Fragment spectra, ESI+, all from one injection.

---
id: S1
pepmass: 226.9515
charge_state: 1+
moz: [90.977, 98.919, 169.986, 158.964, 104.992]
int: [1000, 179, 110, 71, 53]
Likely salt cluster ion: C3HO4F3Na3+. Estimated probability 0.97. RT 0.3 min.

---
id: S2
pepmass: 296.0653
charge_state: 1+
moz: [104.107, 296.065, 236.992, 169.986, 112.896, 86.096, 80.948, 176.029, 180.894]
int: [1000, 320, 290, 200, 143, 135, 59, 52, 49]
annotation: ["C5H14NO+ choline", "precursor", "C5H11KO6P+ (*CCOP(=O)([O-])OCC(O)CO)", null, null, "C5H12N+", null, null, null]
Likely Glycero-3-phosphocholine, C[N+](C)(C)CCOP(=O)([O-])OCC(O)CO (C8H20NO6P, [M+K]+). Estimated probability 0.80. RT 0.3 min.
Structure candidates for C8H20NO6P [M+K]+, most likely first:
Glycero-3-phosphocholine, C[N+](C)(C)CCOP(=O)([O-])OCC(O)CO, p=80%
other, p=20%

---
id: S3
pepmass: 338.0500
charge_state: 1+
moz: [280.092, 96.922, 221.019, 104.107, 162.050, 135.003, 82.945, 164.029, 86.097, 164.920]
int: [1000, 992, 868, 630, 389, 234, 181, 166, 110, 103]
Fragments with one fitting formula: 104.107 C5H14NO+, 86.097 C5H12N+. Formula: undetermined. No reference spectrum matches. RT 0.3 min.

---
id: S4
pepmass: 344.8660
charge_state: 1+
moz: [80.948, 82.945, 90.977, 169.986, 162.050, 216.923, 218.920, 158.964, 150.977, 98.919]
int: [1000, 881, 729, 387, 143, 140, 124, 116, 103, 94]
Reads as inorganic or metal-containing ion. Estimated probability 0.80. RT 0.3 min.

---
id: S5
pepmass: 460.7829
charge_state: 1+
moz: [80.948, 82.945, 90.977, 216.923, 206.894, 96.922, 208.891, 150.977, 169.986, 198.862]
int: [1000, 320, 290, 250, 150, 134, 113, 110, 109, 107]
Reads as inorganic or metal-containing ion. Estimated probability 0.80. RT 0.3 min.

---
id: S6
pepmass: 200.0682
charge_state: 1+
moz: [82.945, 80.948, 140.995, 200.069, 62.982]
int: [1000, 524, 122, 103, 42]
Ion formula C7H15KNO3+; adduct and structure open. Another ion of the same compound would help confirm this. Much of the strong signal is not assigned to this ion. RT 0.3 min.

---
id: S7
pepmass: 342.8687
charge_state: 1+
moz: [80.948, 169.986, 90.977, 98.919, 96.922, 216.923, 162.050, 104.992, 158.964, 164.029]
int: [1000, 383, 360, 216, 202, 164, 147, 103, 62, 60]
Reads as inorganic or metal-containing ion. A better scan would help confirm this. Estimated probability 0.78. RT 0.3 min.

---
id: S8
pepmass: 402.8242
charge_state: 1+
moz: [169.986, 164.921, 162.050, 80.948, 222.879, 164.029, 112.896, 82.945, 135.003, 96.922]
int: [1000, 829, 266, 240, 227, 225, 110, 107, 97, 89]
Reads as inorganic or metal-containing ion. Estimated probability 0.80. RT 0.3 min.

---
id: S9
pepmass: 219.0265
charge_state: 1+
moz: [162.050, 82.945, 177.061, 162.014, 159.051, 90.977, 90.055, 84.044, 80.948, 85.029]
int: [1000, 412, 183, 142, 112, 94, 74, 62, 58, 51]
Tentative composition C6H12KO6+. Another ion of the same compound would help confirm this. Much of the strong signal is not assigned to this ion. RT 0.3 min.

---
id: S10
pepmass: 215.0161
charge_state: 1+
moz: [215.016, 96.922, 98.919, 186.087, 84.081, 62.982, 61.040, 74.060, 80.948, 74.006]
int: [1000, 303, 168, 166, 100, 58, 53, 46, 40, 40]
Formula: undetermined. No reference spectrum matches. RT 0.3 min.

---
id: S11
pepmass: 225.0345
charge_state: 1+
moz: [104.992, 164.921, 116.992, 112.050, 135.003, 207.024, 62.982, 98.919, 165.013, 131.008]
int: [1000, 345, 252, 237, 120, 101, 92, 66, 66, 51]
Neutral losses: H2O to 207.024. Formula: undetermined. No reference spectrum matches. RT 0.3 min.

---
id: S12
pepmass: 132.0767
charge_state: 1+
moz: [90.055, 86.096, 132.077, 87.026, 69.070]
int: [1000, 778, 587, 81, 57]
annotation: ["C3H8NO2+ (loss of CH2N2)", null, "precursor", null, null]
Likely Creatine, CN(CC(=O)O)C(=N)N (C4H9N3O2, [M+H]+). Likely class: Carboxylic acids and derivatives. Estimated probability 0.88. RT 0.3 min.
Structure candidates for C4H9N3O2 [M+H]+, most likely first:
Creatine, CN(CC(=O)O)C(=N)N, p=88%
other, p=12%

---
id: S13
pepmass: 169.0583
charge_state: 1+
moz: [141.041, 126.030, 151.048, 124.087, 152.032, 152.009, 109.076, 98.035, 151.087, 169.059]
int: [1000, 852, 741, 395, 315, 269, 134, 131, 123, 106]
Ion formula C5H10N2NaO3+; adduct and structure open. RT 0.3 min.

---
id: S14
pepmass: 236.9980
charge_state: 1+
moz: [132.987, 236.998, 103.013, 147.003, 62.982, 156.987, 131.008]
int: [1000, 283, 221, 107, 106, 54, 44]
Ranked ion formulas (unconfirmed): C8H10ClO4S+, score 0.10. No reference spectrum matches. RT 0.3 min.

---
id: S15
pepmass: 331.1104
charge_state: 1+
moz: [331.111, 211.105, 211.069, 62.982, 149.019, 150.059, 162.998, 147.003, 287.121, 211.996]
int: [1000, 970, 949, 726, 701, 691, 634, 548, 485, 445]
annotation: ["precursor", "C8H16N2NaO3+ (loss of C3H4O5)", "C7H12N2NaO4+ (loss of C4H8O4)", null, "C3H5N2O5+ (loss of C8H15NaO3)", null, "C3H3N2O6+ (loss of C8H17NaO2)", null, "C10H20N2NaO6+ (loss of CO2)", null]
Ion C11H20N2NaO8+, likely [M+Na]+ of C11H20N2O8; structure open. A better scan would help confirm this. Estimated probability 0.87. RT 0.4 min.
Structure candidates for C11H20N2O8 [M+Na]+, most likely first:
NC(=O)CCC(NC(C=O)C(O)C(O)C(O)CO)C(=O)O (in silico), p=11%
NC(CCC(=O)NC(C=O)C(O)C(O)C(O)CO)C(=O)O, p=3%
other, p=86%

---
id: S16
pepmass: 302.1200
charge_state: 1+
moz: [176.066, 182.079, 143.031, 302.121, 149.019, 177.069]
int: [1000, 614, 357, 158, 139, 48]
Tentative composition C11H21NNaO7+. RT 0.4 min.

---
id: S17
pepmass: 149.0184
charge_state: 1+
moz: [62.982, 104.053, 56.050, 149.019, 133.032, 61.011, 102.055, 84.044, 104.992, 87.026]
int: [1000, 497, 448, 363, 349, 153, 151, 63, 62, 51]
Formula: undetermined. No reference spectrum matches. RT 0.4 min.

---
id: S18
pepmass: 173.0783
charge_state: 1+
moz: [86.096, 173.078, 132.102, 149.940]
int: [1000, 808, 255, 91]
Reads as inorganic or metal-containing ion. A better scan would help confirm this. Estimated probability 0.78. RT 0.4 min.

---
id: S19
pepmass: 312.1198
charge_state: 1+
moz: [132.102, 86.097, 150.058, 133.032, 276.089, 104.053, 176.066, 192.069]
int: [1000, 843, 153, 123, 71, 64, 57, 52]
Fragments with one fitting formula: 132.102 C6H14NO2+, 86.097 C5H12N+. Formula: undetermined. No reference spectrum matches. RT 0.4 min.

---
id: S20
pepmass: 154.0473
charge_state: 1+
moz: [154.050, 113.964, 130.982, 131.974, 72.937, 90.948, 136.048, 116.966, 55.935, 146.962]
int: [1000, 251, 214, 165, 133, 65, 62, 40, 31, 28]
Formula: undetermined. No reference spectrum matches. RT 0.4 min.

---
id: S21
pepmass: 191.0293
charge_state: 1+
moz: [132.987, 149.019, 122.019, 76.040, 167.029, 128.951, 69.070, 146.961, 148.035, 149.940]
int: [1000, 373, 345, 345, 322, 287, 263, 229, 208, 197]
Neutral losses: C2H2O to 149.019. Fragments with one fitting formula: 76.040 C2H6NO2+. Formula: undetermined. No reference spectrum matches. RT 0.4 min.

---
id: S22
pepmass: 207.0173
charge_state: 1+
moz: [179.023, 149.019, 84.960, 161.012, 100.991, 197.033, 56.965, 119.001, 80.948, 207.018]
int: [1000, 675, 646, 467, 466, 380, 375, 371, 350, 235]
Likely calcium adduct ion: CaC5H11O6+. Estimated probability 0.76. RT 0.4 min.

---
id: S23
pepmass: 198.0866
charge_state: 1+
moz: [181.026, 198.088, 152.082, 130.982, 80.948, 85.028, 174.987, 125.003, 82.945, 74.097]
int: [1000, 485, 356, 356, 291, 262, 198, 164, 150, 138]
Tentative composition C8H12N3O3+. A better scan would help confirm this. Much of the strong signal is not assigned to this ion. RT 0.4 min.

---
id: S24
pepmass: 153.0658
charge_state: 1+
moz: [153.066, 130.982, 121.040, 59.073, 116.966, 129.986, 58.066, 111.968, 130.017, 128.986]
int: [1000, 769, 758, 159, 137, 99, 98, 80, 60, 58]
Ion C7H9N2O2+, likely [M+H]+ of C7H8N2O2; structure open. RT 0.4 min.

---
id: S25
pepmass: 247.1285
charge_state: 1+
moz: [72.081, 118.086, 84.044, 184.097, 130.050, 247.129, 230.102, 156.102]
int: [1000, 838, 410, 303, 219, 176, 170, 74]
annotation: ["C4H10N+ valine immonium", "C5H12NO2+ (*NC(C(=O)O)C(C)C)", "C4H6NO+ (loss of C6H13NO4)", "C9H14NO3+ (loss of CH5NO2)", "C5H8NO3+ (*C(=O)CCC(N)C(=O)O)", "precursor", "C10H16NO5+ (loss of NH3)", "C8H14NO2+ (loss of C2H5NO3)"]
Likely gamma-glutamylvaline, CC(C)C(NC(=O)CCC(N)C(=O)O)C(=O)O (C10H18N2O5, [M+H]+). Likely class: Carboxylic acids and derivatives. Estimated probability 0.71. RT 0.5 min.
Structure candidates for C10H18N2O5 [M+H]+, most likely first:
gamma-glutamylvaline, CC(C)C(NC(=O)CCC(N)C(=O)O)C(=O)O, p=71%
2-amino-5-[[(1S)-1-carboxybutyl]amino]-5-oxopentanoic acid, CCCC(NC(=O)CCC(N)C(=O)O)C(=O)O, p=4%
other, p=25%

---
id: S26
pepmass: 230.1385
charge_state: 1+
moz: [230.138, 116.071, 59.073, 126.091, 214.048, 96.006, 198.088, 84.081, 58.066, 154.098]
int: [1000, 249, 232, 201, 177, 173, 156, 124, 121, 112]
annotation: ["precursor", "C5H10NO2+ (loss of C6H10O2)", null, "C7H12NO+ (loss of C4H8O3)", null, null, null, "C5H10N+ (loss of C6H10O4)", "C3H8N+ (loss of C8H12O4)", null]
Ion formula C11H20NO4+; adduct and structure open. A better scan would help confirm this. Estimated probability 0.98. RT 0.5 min.

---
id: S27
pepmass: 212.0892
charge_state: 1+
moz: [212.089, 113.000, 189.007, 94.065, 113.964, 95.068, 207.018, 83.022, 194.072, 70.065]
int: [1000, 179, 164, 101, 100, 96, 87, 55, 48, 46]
Ion formula C8H15NNaO4+; adduct and structure open. Another ion of the same compound would help confirm this. RT 0.5 min.

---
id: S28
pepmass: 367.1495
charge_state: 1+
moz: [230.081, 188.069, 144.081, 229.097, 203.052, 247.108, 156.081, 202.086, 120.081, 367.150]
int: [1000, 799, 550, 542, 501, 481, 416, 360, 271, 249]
annotation: ["C13H12NO3+ (loss of C4H11NO4)", null, "C10H10N+", "C13H13N2O2+ (loss of C4H10O5)", null, "C13H15N2O3+ (loss of C4H8O4)", "C11H10N+", "C12H12NO2+ (loss of C5H11NO5)", "C8H10N+", "precursor"]
Likely 1-beta-D-Glucopyranosyl-L-tryptophan, NC(Cc1cn(C2OC(CO)C(O)C(O)C2O)c2ccccc12)C(=O)O or a close isomer (C17H22N2O7, [M+H]+). Estimated probability 0.71. RT 0.5 min.
Structure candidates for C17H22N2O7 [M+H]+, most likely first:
Tryptophan 2-C-mannoside, NC(Cc1c(C2OC(CO)C(O)C(O)C2O)[nH]c2ccccc12)C(=O)O, p=30%
O=C(O)C1Cc2c([nH]c3ccccc23)C(C(O)C(O)C(O)C(O)CO)N1, p=12%
1-beta-D-Glucopyranosyl-L-tryptophan, NC(Cc1cn(C2OC(CO)C(O)C(O)C2O)c2ccccc12)C(=O)O, p=10%
other, p=48%

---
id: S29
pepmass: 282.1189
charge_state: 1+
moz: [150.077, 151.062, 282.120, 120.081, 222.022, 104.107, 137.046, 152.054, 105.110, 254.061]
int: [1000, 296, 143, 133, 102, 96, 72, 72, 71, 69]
annotation: ["C6H8N5+ (loss of C5H8O4)", "C6H7N4O+ (loss of C5H9NO3)", "precursor", "C8H10N+ (loss of C3H6N4O4)", null, null, "C5H5N4O+ (loss of C6H11NO3)", null, null, null]
Tentative composition C11H16N5O4+. Estimated probability 0.80. RT 0.5 min.

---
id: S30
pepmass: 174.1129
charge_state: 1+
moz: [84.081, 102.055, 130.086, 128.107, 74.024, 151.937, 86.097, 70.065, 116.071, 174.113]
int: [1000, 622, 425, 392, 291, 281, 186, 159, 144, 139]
annotation: ["C5H10N+ (loss of C3H6O3)", "C4H8NO2+ (loss of C4H8O)", "C6H12NO2+ (loss of C2H4O)", "C7H14NO+ (loss of CH2O2)", "C2H4NO2+ (loss of C6H12O)", null, "C5H12N+ (loss of C3H4O3)", "C4H8N+ (loss of C4H8O3)", "C5H10NO2+ (loss of C3H6O)", "precursor"]
Ion C8H16NO3+, likely [M+H]+ of C8H15NO3; structure open. Likely class: Carboxylic acids and derivatives. Estimated probability 0.77. RT 0.5 min.

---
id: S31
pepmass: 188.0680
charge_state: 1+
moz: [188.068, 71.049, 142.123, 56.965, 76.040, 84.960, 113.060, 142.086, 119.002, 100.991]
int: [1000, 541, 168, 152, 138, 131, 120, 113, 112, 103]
Ion formula C9H11NNaO2+; adduct and structure open. Another ion of the same compound would help confirm this. RT 0.5 min.

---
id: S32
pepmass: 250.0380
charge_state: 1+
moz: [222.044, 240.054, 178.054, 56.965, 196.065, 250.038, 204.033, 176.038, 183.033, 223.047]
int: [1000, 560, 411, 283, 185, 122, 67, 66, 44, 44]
Likely calcium adduct ion: CaC10H12NO4+. Estimated probability 0.94. RT 0.5 min.

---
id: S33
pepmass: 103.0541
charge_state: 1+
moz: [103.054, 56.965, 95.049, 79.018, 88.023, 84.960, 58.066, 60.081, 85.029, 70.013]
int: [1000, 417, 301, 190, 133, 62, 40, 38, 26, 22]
Tentative composition C8H7+. Possibly formed in the source. Much of the strong signal is not assigned to this ion. RT 0.5 min.

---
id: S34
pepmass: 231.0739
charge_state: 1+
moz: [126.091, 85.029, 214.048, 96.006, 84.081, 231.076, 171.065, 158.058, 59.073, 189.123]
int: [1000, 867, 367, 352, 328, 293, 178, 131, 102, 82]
annotation: ["C7H12NO+ (loss of C3NNaO2)", "C4H5O2+ (loss of C6H7N2NaO)", "C10H9NNaO3+ (loss of NH3)", "C2H3NNaO2+ (loss of C8H9NO)", "C5H10N+ (loss of C5H2NNaO3)", "precursor", "C9H10NNaO+•", "C8H9NNaO+ (loss of C2H3NO2)", null, null]
Likely Kynurenine, Nc1ccccc1C(=O)CC(N)C(=O)O (C10H12N2O3, [M+Na]+). Likely class: Organooxygen compounds. Estimated probability 0.84. RT 0.5 min.
Structure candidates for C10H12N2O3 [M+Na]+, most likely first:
Kynurenine, Nc1ccccc1C(=O)CC(N)C(=O)O, p=84%
other, p=16%
